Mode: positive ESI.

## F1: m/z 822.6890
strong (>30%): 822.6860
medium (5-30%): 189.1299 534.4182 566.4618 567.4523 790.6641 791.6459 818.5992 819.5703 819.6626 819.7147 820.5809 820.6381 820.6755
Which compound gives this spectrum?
Losses from the precursor: CH5N to 791.6459, CH4O to 790.6641. No formula scored well. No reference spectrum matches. Retention 585 s.

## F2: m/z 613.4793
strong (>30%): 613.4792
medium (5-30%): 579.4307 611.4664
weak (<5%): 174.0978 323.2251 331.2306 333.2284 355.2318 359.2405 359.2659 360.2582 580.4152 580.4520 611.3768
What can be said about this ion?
Tentative composition C37H66NaO5+. This scan alone may not settle the call. Retention 571 s.

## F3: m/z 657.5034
strong (>30%): 657.5004 [C39H70NaO6+ (precursor)]
medium (5-30%): 317.1609 317.2096 318.2145 319.2147 373.2358 [C21H34NaO4+] 377.2374 587.4583 [C35H64NaO5+ (C4H6O lost)] 588.4741 655.5090
weak (<5%): 339.2917 [C21H39O3+] 341.2888 372.2204 381.2568 [C20H38NaO5+]
What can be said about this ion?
Ion C39H70NaO6+, likely [M+Na]+ of C39H70O6; structure open. Class: Glycerolipids. This scan alone may not settle the call. (p = 0.83). Retention 575 s.

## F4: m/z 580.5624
strong (>30%): 250.2494 [C17H32N+] 264.2690 [C18H34N+]
medium (5-30%): 109.1020 [C8H13+] 224.2379 [C15H30N+] 236.2378 [C16H30N+] 237.2373 238.2477 251.2559 254.2442 [C16H32NO+] 265.2696 268.2598 [C17H34NO+] 269.2688 278.2817 [C19H36N+]
weak (<5%): 282.2807 [C18H36NO+]
Best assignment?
Ion C37H74NO3+, likely [M+H]+ of C37H73NO3; structure open. Class: Sphingolipids. (p = 0.89). Retention 617 s.

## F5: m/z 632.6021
strong (>30%): 250.2509 [C17H32N+]
medium (5-30%): 238.2484 250.1836 251.2528 252.2568 264.2749 265.2767 268.2577 269.2747 596.5627 614.6011
weak (<5%): 239.2736 [C17H35+] 262.2577 556.3021
What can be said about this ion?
A weak lead: Cer 41:3;O2, C41H77NO3, [M+H]+. This scan alone may not settle the call. (p = 0.66). Retention 621 s.

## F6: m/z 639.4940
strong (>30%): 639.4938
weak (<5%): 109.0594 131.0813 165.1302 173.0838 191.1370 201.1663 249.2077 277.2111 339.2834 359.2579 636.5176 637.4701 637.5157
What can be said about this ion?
Tentative composition C39H68NaO5+. This ion alone may not settle the call. Retention 573 s.

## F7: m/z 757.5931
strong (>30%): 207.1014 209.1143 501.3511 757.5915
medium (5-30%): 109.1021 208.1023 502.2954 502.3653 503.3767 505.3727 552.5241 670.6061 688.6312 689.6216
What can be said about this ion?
Small ions: 109.1021 C8H13+. No formula scored well. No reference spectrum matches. Retention 698 s.

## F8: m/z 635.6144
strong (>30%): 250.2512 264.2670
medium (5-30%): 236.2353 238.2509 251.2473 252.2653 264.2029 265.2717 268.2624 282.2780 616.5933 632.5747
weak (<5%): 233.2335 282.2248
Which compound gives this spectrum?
Probably Cer 41:2;O2, C41H79NO3, as [M+H]+. What was isolated is the M+1 isotope of that ion. (p = 0.87). Retention 663 s.

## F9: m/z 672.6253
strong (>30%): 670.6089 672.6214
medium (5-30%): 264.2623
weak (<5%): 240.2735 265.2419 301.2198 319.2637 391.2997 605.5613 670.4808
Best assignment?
Tentative composition C42H83NNaO3+. This ion alone may not settle the call. Retention 718 s.

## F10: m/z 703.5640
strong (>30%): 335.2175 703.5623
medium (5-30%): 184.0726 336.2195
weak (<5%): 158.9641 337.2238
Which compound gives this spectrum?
A weak lead: CE 18:2;O2, C45H76O4, [M+Na]+. (p = 0.56). Retention 725 s.

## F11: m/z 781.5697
strong (>30%): 644.5969 645.5949
medium (5-30%): 146.9783 184.0686 644.4810 645.5254 646.5907 647.5559 [C36H75N2O7+ (C4H7O3P lost)] 777.6107
weak (<5%): 167.9803 597.4946 648.5540 778.6377 779.6200
Which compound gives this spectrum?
A weak lead: PS 34:0, C40H78NO10P, [M+NH4]+. (p = 0.56). Retention 701 s.

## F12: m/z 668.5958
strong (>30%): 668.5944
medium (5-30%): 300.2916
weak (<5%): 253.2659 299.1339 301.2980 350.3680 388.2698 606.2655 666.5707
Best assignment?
Ion formula C42H79NNaO3+; adduct and structure open. This ion alone may not settle the call. Retention 637 s.

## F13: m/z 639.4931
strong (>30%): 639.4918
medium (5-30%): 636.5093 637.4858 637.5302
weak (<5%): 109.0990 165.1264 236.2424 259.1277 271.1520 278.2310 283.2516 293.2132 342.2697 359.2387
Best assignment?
Tentative composition C39H68NaO5+. This ion alone may not settle the call. Retention 575 s.

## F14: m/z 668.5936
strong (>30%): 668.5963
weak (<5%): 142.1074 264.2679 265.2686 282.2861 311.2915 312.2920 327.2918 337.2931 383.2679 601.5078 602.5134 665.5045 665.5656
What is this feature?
Ion formula C42H79NNaO3+; adduct and structure open. This ion alone may not settle the call. Retention 638 s.

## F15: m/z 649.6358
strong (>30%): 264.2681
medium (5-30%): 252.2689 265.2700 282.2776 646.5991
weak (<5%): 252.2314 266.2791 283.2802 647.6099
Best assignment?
A weak lead: Cer 42:2;O2, C42H81NO3, [M+H]+. What was isolated is the M+1 isotope of that ion. (p = 0.66). Retention 692 s.

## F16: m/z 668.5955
strong (>30%): 264.2662 282.2751 [C18H36NO+] 300.2874 [C18H38NO2+] 648.6304 668.5950 [C42H79NNaO3+ (precursor)]
medium (5-30%): 252.2670 [C17H34N+] 253.2690 265.2613 301.2923 318.2748 318.2997 [C18H40NO3+] 630.6254 649.6260 666.6444
Best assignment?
A weak lead: Cer 42:3;O2, C42H79NO3, [M+Na]+. This ion alone may not settle the call. (p = 0.66). Retention 652 s.

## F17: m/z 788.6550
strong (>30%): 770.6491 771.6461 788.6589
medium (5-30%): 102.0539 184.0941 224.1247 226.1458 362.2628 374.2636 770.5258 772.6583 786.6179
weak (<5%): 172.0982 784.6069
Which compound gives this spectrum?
Losses from the precursor: H2O to 770.6491. Small ions: 102.0539 C4H8NO2+. No formula scored well. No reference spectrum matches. Retention 653 s.

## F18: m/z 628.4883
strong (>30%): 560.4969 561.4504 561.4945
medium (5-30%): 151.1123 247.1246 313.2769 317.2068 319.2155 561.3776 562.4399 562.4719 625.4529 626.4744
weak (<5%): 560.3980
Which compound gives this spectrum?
Tentative formulas, best first: C39H66NO5+ 0.09. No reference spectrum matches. Retention 565 s.

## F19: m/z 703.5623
strong (>30%): 335.2165 [C18H32NaO4+] 703.5608 [C45H76NaO4+ (precursor)]
medium (5-30%): 184.0728 336.2217 337.2331
weak (<5%): 226.9483 333.1983 335.1273 701.5165
Which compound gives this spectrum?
A weak lead: CE 18:2;O2, C45H76O4, [M+Na]+. (p = 0.55). Retention 720 s.

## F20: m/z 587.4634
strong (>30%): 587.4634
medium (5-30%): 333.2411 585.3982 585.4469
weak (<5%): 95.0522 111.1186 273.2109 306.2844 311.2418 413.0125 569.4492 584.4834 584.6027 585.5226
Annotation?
Tentative composition C35H64NaO5+. This scan alone may not settle the call. Retention 566 s.

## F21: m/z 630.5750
strong (>30%): 250.2515 [C17H32N+] 264.2664 [C18H34N+] 630.5793 [C41H76NO3+ (precursor)]
medium (5-30%): 250.2146 [C16H28NO+] 252.2717 268.2618 [C17H34NO+] 282.2790 [C18H36NO+]
weak (<5%): 221.2208 238.2512 [C16H32N+] 251.2444 252.2142 616.5191 616.5854 616.6190
Best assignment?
A weak lead: Cer 41:4;O2, C41H75NO3, [M+H]+. This scan alone may not settle the call. (p = 0.52). Retention 660 s.

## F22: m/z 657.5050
strong (>30%): 657.5029 [C39H70NaO6+ (precursor)]
medium (5-30%): 317.2056 [C18H30NaO3+] 373.2329 [C21H34NaO4+] 587.4644 588.4635 655.4905
weak (<5%): 277.2125 318.2073 319.2145 [C16H31O6+] 341.3067 [C21H41O3+] 371.2283 374.2197 375.2398 589.4664
What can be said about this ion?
Ion C39H70NaO6+, likely [M+Na]+ of C39H70O6; structure open. Class: Glycerolipids. (p = 0.82). Retention 571 s.

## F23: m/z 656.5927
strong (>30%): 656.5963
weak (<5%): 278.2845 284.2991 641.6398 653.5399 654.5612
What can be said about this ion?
Ion formula C41H79NNaO3+; adduct and structure open. This ion alone may not settle the call. Retention 657 s.

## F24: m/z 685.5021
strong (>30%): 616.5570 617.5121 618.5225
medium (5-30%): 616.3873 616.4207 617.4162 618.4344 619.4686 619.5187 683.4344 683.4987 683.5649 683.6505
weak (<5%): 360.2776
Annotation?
Reads as siloxane background ion. This scan alone may not settle the call. (p = 0.85). Retention 639 s.

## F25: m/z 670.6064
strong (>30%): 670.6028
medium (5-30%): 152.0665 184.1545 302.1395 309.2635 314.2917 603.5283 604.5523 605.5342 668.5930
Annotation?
Tentative formulas, best first: C39H80N3O5+ 0.12. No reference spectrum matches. Retention 679 s.

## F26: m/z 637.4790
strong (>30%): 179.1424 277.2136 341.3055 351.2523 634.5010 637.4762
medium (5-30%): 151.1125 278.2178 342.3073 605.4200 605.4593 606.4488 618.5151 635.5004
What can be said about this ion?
No formula scored well. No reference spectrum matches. Retention 567 s.

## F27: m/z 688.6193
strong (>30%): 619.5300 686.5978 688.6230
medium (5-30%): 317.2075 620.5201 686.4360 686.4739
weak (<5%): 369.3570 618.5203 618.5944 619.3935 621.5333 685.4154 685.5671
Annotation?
Ion formula C42H83NNaO4+; adduct and structure open. This ion alone may not settle the call. Retention 655 s.

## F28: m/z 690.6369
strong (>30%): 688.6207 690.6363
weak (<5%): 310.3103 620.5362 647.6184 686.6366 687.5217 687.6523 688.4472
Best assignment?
Tentative formulas, best first: C44H84NO4+ 0.14. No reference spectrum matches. Retention 722 s.

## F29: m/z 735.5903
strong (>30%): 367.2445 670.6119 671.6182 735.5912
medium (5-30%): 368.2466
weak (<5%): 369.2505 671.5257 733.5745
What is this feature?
Tentative composition C46H80NaO5+. This scan alone may not settle the call. Some main peaks are unassigned, so the spectrum may be mixed. Retention 686 s.

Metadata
Source given for the study: animalia
Acquired on: maXis
Preparation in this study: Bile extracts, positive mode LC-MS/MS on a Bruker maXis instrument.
Method: positive mode LC-MS/MS, maXis
Material: bile
Data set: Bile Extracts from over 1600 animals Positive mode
